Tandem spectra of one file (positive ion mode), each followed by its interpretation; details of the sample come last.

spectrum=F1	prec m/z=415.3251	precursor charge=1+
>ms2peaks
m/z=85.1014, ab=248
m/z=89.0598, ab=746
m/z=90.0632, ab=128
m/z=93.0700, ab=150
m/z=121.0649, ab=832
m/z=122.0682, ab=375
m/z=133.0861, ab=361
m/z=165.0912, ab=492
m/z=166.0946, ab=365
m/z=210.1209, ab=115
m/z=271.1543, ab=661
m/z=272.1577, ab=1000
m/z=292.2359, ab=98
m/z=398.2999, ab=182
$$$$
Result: C23H44NO5+; most likely C23H40O5 as [M+NH4]+. No structure assigned. What was isolated is the M+1 isotope of that ion. RT = 10.8 min

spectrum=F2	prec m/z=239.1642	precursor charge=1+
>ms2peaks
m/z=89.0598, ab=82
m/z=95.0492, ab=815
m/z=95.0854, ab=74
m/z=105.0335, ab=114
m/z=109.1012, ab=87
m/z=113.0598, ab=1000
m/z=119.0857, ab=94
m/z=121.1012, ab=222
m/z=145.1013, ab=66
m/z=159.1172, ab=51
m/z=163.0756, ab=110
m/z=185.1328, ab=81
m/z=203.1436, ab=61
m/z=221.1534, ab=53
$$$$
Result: Ion formula C14H23O3+; adduct and structure open. A better scan would help confirm this. RT = 11.1 min.
Annotated peaks: 221.1534 C14H21O2+; 203.1436 C14H19O+; 185.1328 C14H17+; 159.1172 C12H15+; 145.1013 C11H13+; 121.1012 C9H13+; 119.0857 C9H11+; 113.0598 C6H9O2+; 109.1012 C8H13+; 105.0335 C7H5O+; 95.0854 C7H11+; 95.0492 C6H7O+

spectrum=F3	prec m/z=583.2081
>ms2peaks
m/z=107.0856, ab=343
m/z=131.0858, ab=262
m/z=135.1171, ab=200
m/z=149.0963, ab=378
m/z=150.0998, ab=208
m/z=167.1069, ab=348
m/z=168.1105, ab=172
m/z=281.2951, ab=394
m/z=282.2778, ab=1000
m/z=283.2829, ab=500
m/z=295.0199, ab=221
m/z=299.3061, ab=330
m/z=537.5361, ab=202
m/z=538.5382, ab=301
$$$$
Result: Fragments with one fitting formula: 167.1069 C10H15O2+, 149.0963 C10H13O+, 135.1171 C10H15+, 131.0858 C10H11+, 107.0856 C8H11+. RT = 11.3 min

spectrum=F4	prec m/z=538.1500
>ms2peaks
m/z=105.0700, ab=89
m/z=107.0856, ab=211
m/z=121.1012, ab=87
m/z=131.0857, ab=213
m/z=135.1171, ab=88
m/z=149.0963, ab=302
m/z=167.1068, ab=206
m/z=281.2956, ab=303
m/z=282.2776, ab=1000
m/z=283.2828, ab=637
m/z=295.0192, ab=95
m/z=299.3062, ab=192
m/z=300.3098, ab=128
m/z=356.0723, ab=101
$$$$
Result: Fragments with one fitting formula: 149.0963 C10H13O+, 135.1171 C10H15+, 131.0857 C10H11+, 121.1012 C9H13+, 107.0856 C8H11+, 105.0700 C8H9+. RT = 11.3 min

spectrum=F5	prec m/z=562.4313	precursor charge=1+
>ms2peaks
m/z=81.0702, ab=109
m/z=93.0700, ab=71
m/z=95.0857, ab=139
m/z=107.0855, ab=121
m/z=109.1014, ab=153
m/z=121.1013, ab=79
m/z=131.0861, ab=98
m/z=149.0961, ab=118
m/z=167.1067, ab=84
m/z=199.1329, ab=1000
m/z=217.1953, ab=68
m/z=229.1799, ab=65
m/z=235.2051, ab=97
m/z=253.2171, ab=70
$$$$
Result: C30H60NO8+; most likely C30H56O8 as [M+NH4]+. No structure assigned. A better scan would help confirm this. RT = 11.3 min.
Annotated peaks: 253.2171 C16H29O2+; 235.2051 C16H27O+; 229.1799 C13H25O3+; 217.1953 C16H25+; 199.1329 C11H19O3+; 167.1067 C10H15O2+; 149.0961 C10H13O+; 131.0861 C10H11+; 121.1013 C9H13+; 109.1014 C8H13+; 107.0855 C8H11+; 95.0857 C7H11+; 93.0700 C7H9+; 81.0702 C6H9+

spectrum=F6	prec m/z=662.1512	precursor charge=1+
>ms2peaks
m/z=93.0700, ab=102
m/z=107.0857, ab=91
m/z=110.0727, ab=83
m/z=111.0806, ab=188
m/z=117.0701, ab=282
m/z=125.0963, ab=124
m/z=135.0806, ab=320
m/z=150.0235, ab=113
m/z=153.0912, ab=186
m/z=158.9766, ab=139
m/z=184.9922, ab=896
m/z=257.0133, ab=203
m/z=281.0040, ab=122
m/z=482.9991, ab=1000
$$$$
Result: Fragments with one fitting formula: 153.0912 C9H13O2+, 135.0806 C9H11O+, 125.0963 C8H13O+, 117.0701 C9H9+, 111.0806 C7H11O+, 107.0857 C8H11+, 93.0700 C7H9+. RT = 11.7 min

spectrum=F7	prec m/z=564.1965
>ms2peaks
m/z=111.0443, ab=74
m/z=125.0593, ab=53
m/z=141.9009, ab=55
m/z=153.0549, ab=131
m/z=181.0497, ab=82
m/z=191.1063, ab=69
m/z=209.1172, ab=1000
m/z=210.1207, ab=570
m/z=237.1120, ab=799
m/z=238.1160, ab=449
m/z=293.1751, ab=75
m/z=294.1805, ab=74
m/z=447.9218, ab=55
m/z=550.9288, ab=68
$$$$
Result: Reads as siloxane background ion. A better scan would help confirm this. RT = 12.6 min

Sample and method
Source given for the study: environmental samples
MS platform: Q Exactive
Study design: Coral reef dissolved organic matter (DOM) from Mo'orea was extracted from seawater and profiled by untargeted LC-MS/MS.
Setting: coral reef, Mo'orea
Material: seawater DOM (PPL extract)
Method: Q Exactive LC-MS/MS, PPL extract
Dataset: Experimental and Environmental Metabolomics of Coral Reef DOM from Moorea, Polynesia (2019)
